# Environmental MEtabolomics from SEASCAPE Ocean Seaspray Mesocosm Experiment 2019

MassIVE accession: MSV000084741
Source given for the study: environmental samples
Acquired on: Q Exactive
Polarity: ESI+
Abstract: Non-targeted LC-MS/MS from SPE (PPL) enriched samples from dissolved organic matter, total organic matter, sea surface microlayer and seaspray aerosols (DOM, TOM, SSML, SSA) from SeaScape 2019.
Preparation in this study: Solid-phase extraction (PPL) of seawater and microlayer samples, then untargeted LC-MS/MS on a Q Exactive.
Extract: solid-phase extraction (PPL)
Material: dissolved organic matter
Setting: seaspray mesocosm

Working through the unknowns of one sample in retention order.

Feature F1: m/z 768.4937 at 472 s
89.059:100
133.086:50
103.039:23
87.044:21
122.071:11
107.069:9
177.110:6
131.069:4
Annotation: C34H74NO17+; most likely C34H70O17 as [M+NH4]+. No structure assigned. Likely class: Organooxygen compounds. Confidence 0.82.
Possible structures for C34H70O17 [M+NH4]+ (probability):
- CCOCCOCCOCCOCCOCCOCCOCCOCCOCCOCCOCCOCCOCCOCCOCCOCCO (in silico) (0.14)
- none of these (0.86)
Peak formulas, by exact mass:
- 133.086 C6H13O3+
- 131.069 C6H11O3+
- 122.071 C8H10O+•
- 107.069 C4H11O3+
- 103.039 C4H7O3+
- 89.059 C4H9O2+
- 87.044 C4H7O2+

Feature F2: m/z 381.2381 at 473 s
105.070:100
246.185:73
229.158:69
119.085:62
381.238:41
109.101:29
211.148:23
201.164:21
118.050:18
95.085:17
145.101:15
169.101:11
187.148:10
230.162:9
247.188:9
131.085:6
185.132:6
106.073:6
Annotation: Candidate ion formulas, none certain: C20H33N2O5+ 0.73. If right, neutral C20H32N2O5, [M+H]+. Assuming C20H33N2O5+: assigned ions: 246.185 C16H24NO+, 229.158 C16H21O+, 201.164 C15H21+, 187.148 C14H19+, 185.132 C14H17+, 169.101 C13H13+, 145.101 C11H13+, 131.085 C10H11+, 119.085 C9H11+, 118.050 C4H8NO3+, 109.101 C8H13+, 105.070 C8H9+, 95.085 C7H11+.

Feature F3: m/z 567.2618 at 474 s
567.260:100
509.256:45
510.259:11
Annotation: [M+Na]+ of C23H44O14; best candidate, uncertain: COC(=O)COCCOCCOCCOCCOCCOCCOCCOCCOCCOCC(=O)O. Likely class: Carboxylic acids and derivatives. Another ion of the same compound would help confirm this. Confidence 0.57.
Peak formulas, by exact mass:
- 567.260 precursor
- 509.256 C21H42NaO12+ (loss of C2H2O2)

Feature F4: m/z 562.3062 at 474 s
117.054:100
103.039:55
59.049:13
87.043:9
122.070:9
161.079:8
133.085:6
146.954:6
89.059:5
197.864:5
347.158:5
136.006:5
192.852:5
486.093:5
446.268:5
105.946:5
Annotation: [M+NH4]+ of C23H44O14; best candidate, uncertain: COC(=O)COCCOCCOCCOCCOCCOCCOCCOCCOCCOCC(=O)O. Likely class: Carboxylic acids and derivatives. Confidence 0.61.
Possible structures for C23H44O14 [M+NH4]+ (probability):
- COC(=O)COCCOCCOCCOCCOCCOCCOCCOCCOCCOCC(=O)O (0.61)
- none of these (0.39)
Peak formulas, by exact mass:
- 133.085 C6H13O3+
- 117.054 C5H9O3+
- 103.039 C4H7O3+
- 89.059 C4H9O2+
- 87.043 C4H7O2+
- 59.049 C3H7O+

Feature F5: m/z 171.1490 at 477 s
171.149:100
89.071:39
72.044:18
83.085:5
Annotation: C9H19N2O+; most likely C9H18N2O as [M+H]+. No structure assigned. Confidence 0.90.
Possible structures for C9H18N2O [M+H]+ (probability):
- 3-Cyclohexyl-1,1-dimethylurea, CN(C)C(=O)NC1CCCCC1 (0.28)
- none of these (0.72)
Peak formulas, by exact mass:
- 171.149 precursor
- 89.071 C3H9N2O+ (loss of C6H10)
- 83.085 C6H11+ (loss of C3H8N2O)
- 72.044 C3H6NO+ (loss of C6H13N)

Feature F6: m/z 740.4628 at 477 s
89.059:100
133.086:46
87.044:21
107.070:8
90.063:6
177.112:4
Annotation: [M+NH4]+ of C32H66O17, probably HO-PEG16-OH, OCCOCCOCCOCCOCCOCCOCCOCCOCCOCCOCCOCCOCCOCCOCCOCCO. Likely class: Organooxygen compounds. Confidence 0.84.
Possible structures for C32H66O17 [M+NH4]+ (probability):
- HO-PEG16-OH, OCCOCCOCCOCCOCCOCCOCCOCCOCCOCCOCCOCCOCCOCCOCCOCCO (0.84)
- none of these (0.16)
Peak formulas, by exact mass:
- 177.112 C8H17O4+
- 133.086 C6H13O3+
- 107.070 C4H11O3+
- 89.059 C4H9O2+
- 87.044 C4H7O2+

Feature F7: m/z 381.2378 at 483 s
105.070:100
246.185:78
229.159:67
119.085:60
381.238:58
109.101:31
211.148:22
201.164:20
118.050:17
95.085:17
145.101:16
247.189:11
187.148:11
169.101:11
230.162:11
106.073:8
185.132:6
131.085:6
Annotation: Candidate ion formulas, none certain: C20H33N2O5+ 0.66. If right, neutral C20H32N2O5, [M+H]+. Assuming C20H33N2O5+: fragments: 246.185 C16H24NO+, 229.159 C16H21O+, 201.164 C15H21+, 187.148 C14H19+, 185.132 C14H17+, 169.101 C13H13+, 145.101 C11H13+, 131.085 C10H11+, 119.085 C9H11+, 118.050 C4H8NO3+, 109.101 C8H13+, 105.070 C8H9+, 95.085 C7H11+.

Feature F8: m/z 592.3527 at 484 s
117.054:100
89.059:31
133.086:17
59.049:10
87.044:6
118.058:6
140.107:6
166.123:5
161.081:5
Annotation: [M+NH4]+ of C25H50O14, probably COC(=O)COCCOCCOCCOCCOCCOCCOCCOCCOCCOCCOCCO. Likely class: Carboxylic acids and derivatives. Confidence 0.72.
Possible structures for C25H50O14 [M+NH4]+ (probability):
- COC(=O)COCCOCCOCCOCCOCCOCCOCCOCCOCCOCCOCCO (0.72)
- none of these (0.28)
Peak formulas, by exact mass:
- 166.123 C10H16NO+
- 161.081 C7H13O4+
- 133.086 C6H13O3+
- 117.054 C5H9O3+
- 89.059 C4H9O2+
- 87.044 C4H7O2+
- 59.049 C3H7O+

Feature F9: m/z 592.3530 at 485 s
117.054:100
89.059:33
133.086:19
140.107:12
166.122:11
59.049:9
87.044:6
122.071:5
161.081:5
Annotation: [M+NH4]+ of C25H50O14, probably COC(=O)COCCOCCOCCOCCOCCOCCOCCOCCOCCOCCOCCO. Likely class: Carboxylic acids and derivatives. Confidence 0.71.
Possible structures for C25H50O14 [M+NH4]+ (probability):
- COC(=O)COCCOCCOCCOCCOCCOCCOCCOCCOCCOCCOCCO (0.71)
- O=C(O)CCOCCOCCOCCOCCOCCOCCOCCOCCOCCOCCOCCO (0.03)
- none of these (0.26)
Peak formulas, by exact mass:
- 166.122 C10H16NO+
- 161.081 C7H13O4+
- 133.086 C6H13O3+
- 117.054 C5H9O3+
- 89.059 C4H9O2+
- 87.044 C4H7O2+
- 59.049 C3H7O+

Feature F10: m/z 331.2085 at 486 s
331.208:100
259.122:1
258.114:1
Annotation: Ion formula C15H32NaO6+; adduct and structure open. Another ion of the same compound would help confirm this.

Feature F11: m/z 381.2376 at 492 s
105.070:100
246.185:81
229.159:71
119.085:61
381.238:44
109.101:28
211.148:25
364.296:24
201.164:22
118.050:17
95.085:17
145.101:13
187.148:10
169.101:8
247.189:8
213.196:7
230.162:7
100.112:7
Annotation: Candidate ion formulas, none certain: C20H33N2O5+ 0.53. If right, neutral C20H32N2O5, [M+H]+. Assuming C20H33N2O5+: assigned ions: 246.185 C16H24NO+, 229.159 C16H21O+, 213.196 C12H25N2O+, 201.164 C15H21+, 187.148 C14H19+, 169.101 C13H13+, 145.101 C11H13+, 119.085 C9H11+, 118.050 C4H8NO3+, 109.101 C8H13+, 105.070 C8H9+, 100.112 C6H14N+, 95.085 C7H11+.

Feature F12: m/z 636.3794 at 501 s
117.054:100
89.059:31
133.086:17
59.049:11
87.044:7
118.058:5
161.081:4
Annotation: [M+NH4]+ of C27H54O15, probably COC(=O)COCCOCCOCCOCCOCCOCCOCCOCCOCCOCCOCCOCCO. Likely class: Carboxylic acids and derivatives. Confidence 0.74.
Possible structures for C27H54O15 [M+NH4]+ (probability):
- COC(=O)COCCOCCOCCOCCOCCOCCOCCOCCOCCOCCOCCOCCO (0.74)
- O=C(O)CCOCCOCCOCCOCCOCCOCCOCCOCCOCCOCCOCCOCCO (0.06)
- none of these (0.20)
Peak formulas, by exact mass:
- 161.081 C7H13O4+
- 133.086 C6H13O3+
- 117.054 C5H9O3+
- 89.059 C4H9O2+
- 87.044 C4H7O2+
- 59.049 C3H7O+

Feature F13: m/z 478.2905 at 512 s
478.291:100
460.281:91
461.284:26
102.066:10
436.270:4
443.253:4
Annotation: C25H40N3O6+; most likely C25H39N3O6 as [M+H]+. No structure assigned. Confidence 0.88.
Peak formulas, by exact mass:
- 478.291 precursor
- 460.281 C25H38N3O5+ (loss of H2O)
- 443.253 C25H35N2O5+ (loss of H2O + NH3)
- 436.270 C24H38NO6+ (loss of CH2N2)
- 102.066 C3H8N3O+

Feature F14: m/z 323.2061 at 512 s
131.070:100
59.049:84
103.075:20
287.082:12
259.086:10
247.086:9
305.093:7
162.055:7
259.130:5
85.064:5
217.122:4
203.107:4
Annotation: C15H31O7+; most likely C15H30O7 as [M+H]+. No structure assigned. Confidence 0.85.
Possible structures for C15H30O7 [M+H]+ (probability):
- CC(O)COC(C)COC(C)COC(C)COC(C)C(=O)O (in silico) (0.14)
- none of these (0.86)
Peak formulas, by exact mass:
- 131.070 C6H11O3+
- 103.075 C5H11O2+
- 85.064 C5H9O+
- 59.049 C3H7O+

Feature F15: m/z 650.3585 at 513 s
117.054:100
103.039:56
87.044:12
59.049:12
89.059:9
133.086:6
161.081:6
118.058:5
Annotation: [M+NH4]+ of C27H52O16, probably COC(=O)COCCOCCOCCOCCOCCOCCOCCOCCOCCOCCOCCOCC(=O)O. Likely class: Carboxylic acids and derivatives. Confidence 0.71.
Possible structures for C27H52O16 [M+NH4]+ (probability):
- COC(=O)COCCOCCOCCOCCOCCOCCOCCOCCOCCOCCOCCOCC(=O)O (0.71)
- none of these (0.29)
Peak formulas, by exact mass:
- 161.081 C7H13O4+
- 133.086 C6H13O3+
- 117.054 C5H9O3+
- 103.039 C4H7O3+
- 89.059 C4H9O2+
- 87.044 C4H7O2+
- 59.049 C3H7O+

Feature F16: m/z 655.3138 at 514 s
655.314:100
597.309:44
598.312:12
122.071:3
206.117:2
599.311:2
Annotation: [M+Na]+ of C27H52O16; best candidate, uncertain: COC(=O)COCCOCCOCCOCCOCCOCCOCCOCCOCCOCCOCCOCC(=O)O. Likely class: Carboxylic acids and derivatives. Another ion of the same compound would help confirm this. Confidence 0.65.

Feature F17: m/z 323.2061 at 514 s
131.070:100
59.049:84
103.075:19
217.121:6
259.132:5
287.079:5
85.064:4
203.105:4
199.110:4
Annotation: C15H31O7+; most likely C15H30O7 as [M+H]+. No structure assigned. Confidence 0.85.
Possible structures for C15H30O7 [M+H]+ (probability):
- CC(O)COC(C)COC(C)COC(C)COC(C)C(=O)O (in silico) (0.14)
- none of these (0.86)
Peak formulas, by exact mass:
- 131.070 C6H11O3+
- 103.075 C5H11O2+
- 85.064 C5H9O+
- 59.049 C3H7O+

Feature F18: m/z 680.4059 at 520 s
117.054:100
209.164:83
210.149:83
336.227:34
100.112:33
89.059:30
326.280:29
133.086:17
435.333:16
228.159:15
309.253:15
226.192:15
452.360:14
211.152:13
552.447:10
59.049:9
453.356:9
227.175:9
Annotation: Best ion formula, uncertain: C29H62NO16+. Confidence 0.85.
Peak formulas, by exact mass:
- 453.356 C27H49O5+
- 435.333 C26H45NO4+•
- 228.159 C12H22NO3+
- 210.149 C12H20NO2+
- 133.086 C6H13O3+
- 117.054 C5H9O3+
- 89.059 C4H9O2+
- 59.049 C3H7O+

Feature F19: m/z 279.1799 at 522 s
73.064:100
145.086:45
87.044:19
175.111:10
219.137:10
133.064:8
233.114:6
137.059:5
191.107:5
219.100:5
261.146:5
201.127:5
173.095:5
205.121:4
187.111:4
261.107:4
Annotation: C13H27O6+; most likely C13H26O6 as [M+H]+. No structure assigned. Confidence 0.85.
Peak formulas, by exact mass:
- 191.107 C12H15O2+ (loss of CH12O4)
- 175.111 C12H15O+
- 145.086 C7H13O3+
- 137.059 C8H9O2+
- 133.064 C9H9O+
- 87.044 C4H7O2+
- 73.064 C4H9O+

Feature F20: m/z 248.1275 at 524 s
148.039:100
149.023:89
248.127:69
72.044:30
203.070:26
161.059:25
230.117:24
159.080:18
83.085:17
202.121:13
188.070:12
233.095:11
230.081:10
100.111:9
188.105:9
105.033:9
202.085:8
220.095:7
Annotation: [M+H]+ of C14H17NO3; best candidate, uncertain: 2-(cyclohexylcarbamoyl)benzoic acid, O=C(O)c1ccccc1C(=O)NC1CCCCC1. Confidence 0.63.
Possible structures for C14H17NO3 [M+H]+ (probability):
- 2-(cyclohexylcarbamoyl)benzoic acid, O=C(O)c1ccccc1C(=O)NC1CCCCC1 (0.63)
- none of these (0.37)
Peak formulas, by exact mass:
- 248.127 precursor
- 230.117 C14H16NO2+ (loss of H2O)
- 203.070 C12H11O3+ (loss of C2H7N)
- 202.085 C12H12NO2+ (loss of C2H6O)
- 188.070 C11H10NO2+ (loss of C3H8O)
- 161.059 C10H9O2+ (loss of C4H9NO)
- 159.080 C11H11O+ (loss of C3H7NO2)
- 149.023 C8H5O3+ (loss of C6H13N)
- 148.039 C8H6NO2+
- 105.033 C7H5O+
- 100.111 C6H14N+
- 83.085 C6H11+
- 72.044 C3H6NO+

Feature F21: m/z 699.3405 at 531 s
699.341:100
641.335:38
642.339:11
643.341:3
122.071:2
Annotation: C29H56NaO17+; most likely C29H56O17 as [M+Na]+. No structure assigned. Likely class: Carboxylic acids and derivatives. This scan alone may not settle the call. Confidence 0.77.
Possible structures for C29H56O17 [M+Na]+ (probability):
- COC(=O)COCCOCCOCCOCCOCCOCCOCCOCCOCCOCCOCCOCCOCC(=O)O (0.32)
- none of these (0.68)

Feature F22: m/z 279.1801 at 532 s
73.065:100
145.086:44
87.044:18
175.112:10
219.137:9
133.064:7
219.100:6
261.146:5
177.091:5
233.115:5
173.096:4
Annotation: C13H27O6+; most likely C13H26O6 as [M+H]+. No structure assigned. Confidence 0.85.
Peak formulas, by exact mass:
- 177.091 C11H13O2+
- 175.112 C12H15O+
- 145.086 C7H13O3+
- 133.064 C9H9O+
- 87.044 C4H7O2+
- 73.065 C4H9O+

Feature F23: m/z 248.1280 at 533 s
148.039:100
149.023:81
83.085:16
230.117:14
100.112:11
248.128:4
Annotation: [M+H]+ of C14H17NO3, probably 2-(cyclohexylcarbamoyl)benzoic acid, O=C(O)c1ccccc1C(=O)NC1CCCCC1. Likely class: Benzene and substituted derivatives. Confidence 0.76.
Possible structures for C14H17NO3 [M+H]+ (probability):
- 2-(cyclohexylcarbamoyl)benzoic acid, O=C(O)c1ccccc1C(=O)NC1CCCCC1 (0.76)
- none of these (0.24)
Peak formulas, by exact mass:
- 248.128 precursor
- 230.117 C14H16NO2+ (loss of H2O)
- 149.023 C8H5O3+ (loss of C6H13N)
- 148.039 C8H6NO2+
- 100.112 C6H14N+
- 83.085 C6H11+

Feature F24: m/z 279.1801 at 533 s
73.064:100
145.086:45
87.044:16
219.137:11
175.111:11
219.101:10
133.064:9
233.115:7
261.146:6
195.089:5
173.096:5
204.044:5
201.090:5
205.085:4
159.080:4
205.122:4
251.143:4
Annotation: C13H27O6+; most likely C13H26O6 as [M+H]+. No structure assigned. Confidence 0.85.
Peak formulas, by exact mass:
- 175.111 C12H15O+
- 145.086 C7H13O3+
- 133.064 C9H9O+
- 87.044 C4H7O2+
- 73.064 C4H9O+

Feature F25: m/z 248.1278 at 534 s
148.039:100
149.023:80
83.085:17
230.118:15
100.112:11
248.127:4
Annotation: [M+H]+ of C14H17NO3, probably 2-(cyclohexylcarbamoyl)benzoic acid, O=C(O)c1ccccc1C(=O)NC1CCCCC1. Likely class: Benzene and substituted derivatives. Confidence 0.76.
Possible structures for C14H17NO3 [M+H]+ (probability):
- 2-(cyclohexylcarbamoyl)benzoic acid, O=C(O)c1ccccc1C(=O)NC1CCCCC1 (0.76)
- none of these (0.24)
Peak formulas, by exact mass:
- 248.127 precursor
- 230.118 C14H16NO2+ (loss of H2O)
- 149.023 C8H5O3+ (loss of C6H13N)
- 148.039 C8H6NO2+
- 100.112 C6H14N+
- 83.085 C6H11+
